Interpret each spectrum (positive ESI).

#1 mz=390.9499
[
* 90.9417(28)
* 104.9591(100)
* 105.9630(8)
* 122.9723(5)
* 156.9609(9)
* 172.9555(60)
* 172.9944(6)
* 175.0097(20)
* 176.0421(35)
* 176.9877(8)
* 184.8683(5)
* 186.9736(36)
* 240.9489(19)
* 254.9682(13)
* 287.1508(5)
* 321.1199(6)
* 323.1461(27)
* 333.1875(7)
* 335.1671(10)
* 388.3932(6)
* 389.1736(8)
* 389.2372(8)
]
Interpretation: Reads as inorganic or metal-containing ion. Confidence 0.80. Retention 8.1 min.

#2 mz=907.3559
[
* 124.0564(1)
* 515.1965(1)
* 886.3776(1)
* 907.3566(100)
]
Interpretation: Best ion formula, uncertain: C42H60NaO20+. This scan alone may not settle the call. Retention 6.6 min.

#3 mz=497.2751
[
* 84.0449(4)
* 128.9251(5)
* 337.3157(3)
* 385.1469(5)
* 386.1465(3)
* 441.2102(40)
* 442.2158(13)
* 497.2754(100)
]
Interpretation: Neutral losses: C4H8 to 441.2102. Small ions: 84.0449 C4H6NO+. Retention 5.7 min.

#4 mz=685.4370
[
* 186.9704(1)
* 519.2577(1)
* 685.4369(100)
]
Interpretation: Best ion formula, uncertain: C42H63NaO4P+. This ion alone may not settle the call. Retention 8.1 min.

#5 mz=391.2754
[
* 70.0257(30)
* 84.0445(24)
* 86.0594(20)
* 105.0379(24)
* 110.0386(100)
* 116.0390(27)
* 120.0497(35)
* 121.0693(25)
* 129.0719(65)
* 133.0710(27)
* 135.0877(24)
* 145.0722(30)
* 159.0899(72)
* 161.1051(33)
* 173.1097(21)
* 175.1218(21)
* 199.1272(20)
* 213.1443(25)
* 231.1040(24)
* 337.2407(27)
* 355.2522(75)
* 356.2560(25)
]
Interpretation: Neutral losses: 2 H2O to 355.2522. Small ions: 86.0594 C4H8NO+, 84.0445 C4H6NO+. Commonly read as 84.0445 (glutamate or glutamine fragment), though other structures fit. Retention 4.4 min.

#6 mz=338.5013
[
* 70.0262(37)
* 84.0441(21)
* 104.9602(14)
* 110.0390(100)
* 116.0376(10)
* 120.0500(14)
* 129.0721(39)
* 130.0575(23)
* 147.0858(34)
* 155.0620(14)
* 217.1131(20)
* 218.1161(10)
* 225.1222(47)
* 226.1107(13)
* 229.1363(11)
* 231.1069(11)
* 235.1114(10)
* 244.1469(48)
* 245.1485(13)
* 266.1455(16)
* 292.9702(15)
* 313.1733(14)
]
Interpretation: Small ions: 84.0441 C4H6NO+. Commonly read as 84.0441 (glutamate or glutamine fragment), though other structures fit. Retention 5.1 min.

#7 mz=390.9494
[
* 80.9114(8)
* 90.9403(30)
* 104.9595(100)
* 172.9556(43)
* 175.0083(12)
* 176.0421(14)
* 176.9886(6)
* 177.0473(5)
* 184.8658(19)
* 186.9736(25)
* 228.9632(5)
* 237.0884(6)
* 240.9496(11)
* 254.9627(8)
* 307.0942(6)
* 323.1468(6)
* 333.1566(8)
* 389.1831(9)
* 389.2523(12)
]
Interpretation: Reads as inorganic or metal-containing ion. Confidence 0.80. Retention 7.1 min.

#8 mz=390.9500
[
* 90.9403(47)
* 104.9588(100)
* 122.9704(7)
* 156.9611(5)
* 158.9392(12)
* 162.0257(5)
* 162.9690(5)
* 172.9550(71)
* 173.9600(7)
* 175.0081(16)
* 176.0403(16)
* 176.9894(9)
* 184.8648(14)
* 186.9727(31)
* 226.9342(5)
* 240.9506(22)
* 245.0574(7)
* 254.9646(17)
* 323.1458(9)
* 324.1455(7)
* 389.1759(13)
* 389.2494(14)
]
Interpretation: Reads as inorganic or metal-containing ion. Confidence 0.80. Retention 7.5 min.

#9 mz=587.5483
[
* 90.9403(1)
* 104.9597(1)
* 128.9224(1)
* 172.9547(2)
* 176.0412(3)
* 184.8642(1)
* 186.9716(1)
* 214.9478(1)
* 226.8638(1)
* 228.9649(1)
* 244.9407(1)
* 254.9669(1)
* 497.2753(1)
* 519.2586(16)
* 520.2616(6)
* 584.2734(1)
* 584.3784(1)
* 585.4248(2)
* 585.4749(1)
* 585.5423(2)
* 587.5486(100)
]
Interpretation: Reads as inorganic or metal-containing ion. This scan alone may not settle the call. Confidence 0.78. Retention 7.1 min.

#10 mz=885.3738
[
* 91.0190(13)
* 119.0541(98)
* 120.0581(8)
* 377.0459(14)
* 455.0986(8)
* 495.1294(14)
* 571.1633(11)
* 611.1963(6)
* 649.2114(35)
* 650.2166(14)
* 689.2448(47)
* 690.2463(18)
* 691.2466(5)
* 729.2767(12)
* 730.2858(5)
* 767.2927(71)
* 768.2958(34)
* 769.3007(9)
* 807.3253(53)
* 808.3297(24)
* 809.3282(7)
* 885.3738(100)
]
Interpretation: Best ion formula, uncertain: C42H61O20+. This ion alone may not settle the call. Retention 6.6 min.

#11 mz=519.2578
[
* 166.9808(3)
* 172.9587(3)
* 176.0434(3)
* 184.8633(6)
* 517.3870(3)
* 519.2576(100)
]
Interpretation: Best ion formula, uncertain: C27H34F3N4O3+. This scan alone may not settle the call. Retention 6.5 min.

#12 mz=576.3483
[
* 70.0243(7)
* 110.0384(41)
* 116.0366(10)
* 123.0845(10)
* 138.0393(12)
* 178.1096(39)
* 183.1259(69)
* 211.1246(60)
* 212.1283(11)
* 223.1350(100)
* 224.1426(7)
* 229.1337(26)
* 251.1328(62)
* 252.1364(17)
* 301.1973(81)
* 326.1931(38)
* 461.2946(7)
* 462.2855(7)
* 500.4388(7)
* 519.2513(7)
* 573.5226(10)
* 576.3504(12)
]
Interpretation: Ranked ion formulas (unconfirmed): C31H50N3O5S+, score 0.10. Retention 6.2 min.

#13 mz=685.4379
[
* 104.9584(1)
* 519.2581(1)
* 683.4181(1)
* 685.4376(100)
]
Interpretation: Best ion formula, uncertain: C42H63NaO4P+. This ion alone may not settle the call. Retention 8.1 min.

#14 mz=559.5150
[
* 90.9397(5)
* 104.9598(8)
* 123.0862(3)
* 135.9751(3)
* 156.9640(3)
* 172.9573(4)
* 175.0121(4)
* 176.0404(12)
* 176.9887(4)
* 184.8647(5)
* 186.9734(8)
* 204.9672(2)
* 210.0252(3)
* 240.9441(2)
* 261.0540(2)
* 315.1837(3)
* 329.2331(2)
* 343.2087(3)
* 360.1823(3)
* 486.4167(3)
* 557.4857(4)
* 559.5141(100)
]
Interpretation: Reads as inorganic or metal-containing ion. This scan alone may not settle the call. Confidence 0.78. Retention 7.7 min.

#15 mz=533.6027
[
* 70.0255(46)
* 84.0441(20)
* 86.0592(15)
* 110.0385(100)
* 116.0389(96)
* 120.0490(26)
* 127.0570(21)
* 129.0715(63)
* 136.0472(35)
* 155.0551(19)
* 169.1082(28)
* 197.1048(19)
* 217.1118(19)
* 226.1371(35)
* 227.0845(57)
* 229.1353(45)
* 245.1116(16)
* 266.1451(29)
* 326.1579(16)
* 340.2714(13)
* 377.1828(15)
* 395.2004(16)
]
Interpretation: Small ions: 169.1082 C7H13N4O+, 86.0592 C4H8NO+, 84.0441 C4H6NO+. Commonly read as 84.0441 (glutamate or glutamine fragment), though other structures fit. Retention 4.3 min.

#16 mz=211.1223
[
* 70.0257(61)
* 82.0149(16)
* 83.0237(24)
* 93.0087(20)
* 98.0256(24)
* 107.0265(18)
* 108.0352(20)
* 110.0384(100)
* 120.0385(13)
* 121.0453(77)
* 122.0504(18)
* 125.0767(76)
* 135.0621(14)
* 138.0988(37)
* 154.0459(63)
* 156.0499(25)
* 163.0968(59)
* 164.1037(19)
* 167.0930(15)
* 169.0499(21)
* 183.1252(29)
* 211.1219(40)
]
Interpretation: Not annotated. Retention 4.3 min.

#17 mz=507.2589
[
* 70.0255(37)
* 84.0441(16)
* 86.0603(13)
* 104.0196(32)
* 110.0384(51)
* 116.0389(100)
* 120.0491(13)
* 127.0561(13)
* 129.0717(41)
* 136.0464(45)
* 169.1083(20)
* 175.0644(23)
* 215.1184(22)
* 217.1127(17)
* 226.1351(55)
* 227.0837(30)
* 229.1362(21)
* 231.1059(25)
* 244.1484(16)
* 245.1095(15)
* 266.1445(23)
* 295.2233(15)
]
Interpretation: Small ions: 169.1083 C7H13N4O+, 86.0603 C4H8NO+, 84.0441 C4H6NO+. Commonly read as 84.0441 (glutamate or glutamine fragment), though other structures fit. Retention 4.3 min.

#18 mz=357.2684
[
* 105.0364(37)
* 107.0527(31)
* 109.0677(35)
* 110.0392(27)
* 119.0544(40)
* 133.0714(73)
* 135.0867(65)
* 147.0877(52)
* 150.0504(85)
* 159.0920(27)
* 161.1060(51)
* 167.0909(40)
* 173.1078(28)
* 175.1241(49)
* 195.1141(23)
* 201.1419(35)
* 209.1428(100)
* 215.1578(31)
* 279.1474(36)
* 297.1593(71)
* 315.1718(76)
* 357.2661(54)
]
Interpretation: Unknown. Retention 4.6 min.

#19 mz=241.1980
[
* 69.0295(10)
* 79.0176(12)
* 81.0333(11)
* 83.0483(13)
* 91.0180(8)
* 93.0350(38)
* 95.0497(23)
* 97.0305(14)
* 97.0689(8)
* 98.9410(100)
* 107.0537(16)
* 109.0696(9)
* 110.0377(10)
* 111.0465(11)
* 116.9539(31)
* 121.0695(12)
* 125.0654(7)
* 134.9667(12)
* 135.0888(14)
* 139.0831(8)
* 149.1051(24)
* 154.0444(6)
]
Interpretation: No annotation. Retention 4.6 min.

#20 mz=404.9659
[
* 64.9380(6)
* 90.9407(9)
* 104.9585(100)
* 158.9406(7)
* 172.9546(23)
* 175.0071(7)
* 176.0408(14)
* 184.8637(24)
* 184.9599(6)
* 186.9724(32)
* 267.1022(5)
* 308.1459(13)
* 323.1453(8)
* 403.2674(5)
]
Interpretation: Reads as inorganic or metal-containing ion. Confidence 0.80. Retention 7.6 min.

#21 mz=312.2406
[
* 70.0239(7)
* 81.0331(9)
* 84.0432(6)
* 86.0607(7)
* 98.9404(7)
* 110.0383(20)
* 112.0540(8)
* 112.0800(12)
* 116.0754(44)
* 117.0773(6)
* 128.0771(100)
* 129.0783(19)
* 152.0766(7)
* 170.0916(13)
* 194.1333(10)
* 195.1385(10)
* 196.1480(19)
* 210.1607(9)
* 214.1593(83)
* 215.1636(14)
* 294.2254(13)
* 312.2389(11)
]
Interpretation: Small ions: 86.0607 C4H8NO+. Retention 4.9 min.

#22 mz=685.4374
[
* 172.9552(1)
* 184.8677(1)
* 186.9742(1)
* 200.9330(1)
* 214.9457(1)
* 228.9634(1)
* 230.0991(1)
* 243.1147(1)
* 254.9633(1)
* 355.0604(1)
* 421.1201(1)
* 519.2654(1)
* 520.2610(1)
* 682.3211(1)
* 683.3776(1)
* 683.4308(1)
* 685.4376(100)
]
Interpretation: Best ion formula, uncertain: C42H63NaO4P+. This ion alone may not settle the call. Retention 6.9 min.

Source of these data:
Organism: Paenibacillus
Mass spectrometer: impact HD
Preparation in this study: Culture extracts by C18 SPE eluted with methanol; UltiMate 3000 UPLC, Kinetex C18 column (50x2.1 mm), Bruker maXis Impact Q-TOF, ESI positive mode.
Medium: BHI
Material: bacterial culture extract
Time: 48 h
Dataset: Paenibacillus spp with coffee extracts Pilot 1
